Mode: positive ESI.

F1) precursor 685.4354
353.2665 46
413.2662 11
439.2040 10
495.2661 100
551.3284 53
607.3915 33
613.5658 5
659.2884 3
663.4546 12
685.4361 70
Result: [M+Na]+ of C42H63O4P; best candidate, uncertain: Tris(2,4-di-tert-butylphenyl)phosphate, CC(C)(C)c1ccc(OP(=O)(Oc2ccc(C(C)(C)C)cc2C(C)(C)C)Oc2ccc(C(C)(C)C)cc2C(C)(C)C)c(C(C)(C)C)c1. (p = 0.60). Observed at 562 s.
Candidates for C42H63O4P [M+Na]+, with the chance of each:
- 60% Tris(2,4-di-tert-butylphenyl)phosphate, CC(C)(C)c1ccc(OP(=O)(Oc2ccc(C(C)(C)C)cc2C(C)(C)C)Oc2ccc(C(C)(C)C)cc2C(C)(C)C)c(C(C)(C)C)c1
- 5% tris(3,5-ditert-butylphenyl) phosphate, CC(C)(C)c1cc(OP(=O)(Oc2cc(C(C)(C)C)cc(C(C)(C)C)c2)Oc2cc(C(C)(C)C)cc(C(C)(C)C)c2)cc(C(C)(C)C)c1
- 35% other
Peaks:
- 685.4361 = C42H63NaO4P+ precursor
- 439.2040 = C26H32O4P+

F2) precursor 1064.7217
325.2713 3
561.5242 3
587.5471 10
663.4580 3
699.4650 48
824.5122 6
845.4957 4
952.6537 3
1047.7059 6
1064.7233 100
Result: Best ion formula, uncertain: C55H98N7O13+. (p = 0.63). Observed at 571 s.
Candidates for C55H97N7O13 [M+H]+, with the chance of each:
- 36% CCC(C)C1NC(=O)C(CC(C)C)NC(=O)C(CC(=O)O)NC(=O)C(CC(C)C)NC(=O)C(CC(C)C)NC(=O)C(CC(C)C)NC(=O)C(CCC(=O)O)NC(=O)CC(CCCCCCCCCCC(C)C)OC1=O
- 4% Daitocidin B2, CCCCCCCCCCCCCC1CC(O)=NC(CCC(=O)O)C(O)=NC(CC(C)C)C(O)=NC(CC(C)C)C(O)=NC(CC(C)C)C(O)=NC(CC(=O)O)C(O)=NC(CC(C)C)C(O)=NC(C(C)CC)C(=O)O1
- 60% other
Peaks:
- 1064.7233 = C55H98N7O13+ precursor
- 952.6537 = C50H90N5O12+ (C5H8N2O lost)
- 663.4580 = C37H63N2O8+
- 587.5471 = C33H71N4O4+
- 325.2713 = C16H33N6O+

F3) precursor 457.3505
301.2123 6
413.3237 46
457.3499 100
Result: Ion formula C24H50NaO6+; adduct and structure open. This scan alone may not settle the call. (p = 0.92). Observed at 562 s.
Candidates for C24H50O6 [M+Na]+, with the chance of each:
- 32% CCCCCCCCCCCCCCOCCOCCOCCOCCOCCO
- 3% CCCCCCCCCCCCOCC(C)OCC(C)OCCOCCOCCO
- 65% other
Peaks:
- 457.3499 = C24H50NaO6+ precursor
- 413.3237 = C22H46NaO5+ (C2H4O lost)

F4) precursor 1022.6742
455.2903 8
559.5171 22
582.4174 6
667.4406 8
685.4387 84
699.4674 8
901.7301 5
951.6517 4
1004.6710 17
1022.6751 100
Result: [M+H]+ of C52H91N7O13; a weak lead is CC(C)CCCCCCCCCC1CC(=O)NC(CC(=O)O)C(=O)NC(CC(C)C)C(=O)NC(CC(C)C)C(=O)NC(C(C)C)C(=O)NC(C(C)C)C(=O)NC(CCC(=O)O)C(=O)NC(CC(C)C)C(=O)O1 or something close to it. Likely class: Peptidomimetics. (p = 0.51). Observed at 586 s.

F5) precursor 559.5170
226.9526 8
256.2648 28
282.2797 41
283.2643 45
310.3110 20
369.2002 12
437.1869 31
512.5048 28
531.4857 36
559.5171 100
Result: Best ion formula, uncertain: C34H68N2NaO2+. This ion alone may not settle the call. (p = 0.78). Observed at 591 s.
Peaks:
- 559.5171 = C34H68N2NaO2+ precursor
- 531.4857 = C32H64N2NaO2+ (C2H4 lost)
- 310.3110 = C20H40NO+
- 283.2643 = C18H35O2+
- 282.2797 = C18H36NO+
- 256.2648 = C16H34NO+

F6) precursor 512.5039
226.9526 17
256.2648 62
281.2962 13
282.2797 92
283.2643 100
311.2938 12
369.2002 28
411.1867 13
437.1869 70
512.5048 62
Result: Ion formula C32H66NO3+; adduct and structure open. This scan alone may not settle the call. (p = 0.95). Observed at 591 s.
Peaks:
- 512.5048 = C32H66NO3+ precursor
- 311.2938 = C20H39O2+
- 283.2643 = C18H35O2+
- 282.2797 = C18H36NO+
- 256.2648 = C16H34NO+

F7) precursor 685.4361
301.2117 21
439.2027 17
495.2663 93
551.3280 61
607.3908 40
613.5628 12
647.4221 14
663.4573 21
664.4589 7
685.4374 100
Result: [M+Na]+ of C42H63O4P; best candidate, uncertain: Tris(2,4-di-tert-butylphenyl)phosphate, CC(C)(C)c1ccc(OP(=O)(Oc2ccc(C(C)(C)C)cc2C(C)(C)C)Oc2ccc(C(C)(C)C)cc2C(C)(C)C)c(C(C)(C)C)c1. (p = 0.60). Observed at 592 s.
Candidates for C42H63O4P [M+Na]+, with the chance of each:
- 60% Tris(2,4-di-tert-butylphenyl)phosphate, CC(C)(C)c1ccc(OP(=O)(Oc2ccc(C(C)(C)C)cc2C(C)(C)C)Oc2ccc(C(C)(C)C)cc2C(C)(C)C)c(C(C)(C)C)c1
- 5% tris(3,5-ditert-butylphenyl) phosphate, CC(C)(C)c1cc(OP(=O)(Oc2cc(C(C)(C)C)cc(C(C)(C)C)c2)Oc2cc(C(C)(C)C)cc(C(C)(C)C)c2)cc(C(C)(C)C)c1
- 35% other

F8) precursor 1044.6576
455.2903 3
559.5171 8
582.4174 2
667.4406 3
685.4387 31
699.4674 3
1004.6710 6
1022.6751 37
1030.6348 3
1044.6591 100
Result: Best ion formula, uncertain: C52H91N7NaO13+. Observed at 586 s.

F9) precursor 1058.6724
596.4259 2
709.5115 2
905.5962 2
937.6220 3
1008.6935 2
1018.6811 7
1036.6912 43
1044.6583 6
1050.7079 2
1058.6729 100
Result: Best ion formula, uncertain: C53H93N7NaO13+. Observed at 609 s.

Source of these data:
Organism: Bacillus
Instrument: Waters Vion IMS QTof
Preparation in this study: Broth supernatant extracted with ethyl acetate, dried, resuspended in 1:1 acetonitrile:water with 1% formic acid, diluted in methanol, filtered. UPLC BEH C18 reversed phase, low pH, Vion IMS QTof.
Study design: Fermentation broths of 20 Bacillus strains were tested for antibacterial activity against a highly lethal Vibrio strain. Strains fall into two phylogenetic groups (B1 and B2), with B2 showing stronger inhibition. Metabolomics with PCA and OPLS-DA was used to find biomarkers of the active group.
Sample: material: fermentation broth supernatant; extract: ethyl acetate; strain: Bacillus phylogenetic group B1
Dataset: Metabolomics and Molecular Networking-Guided Screening of Bacillus-Derived Bioactive Compounds Against a Highly Lethal Vibrio Species
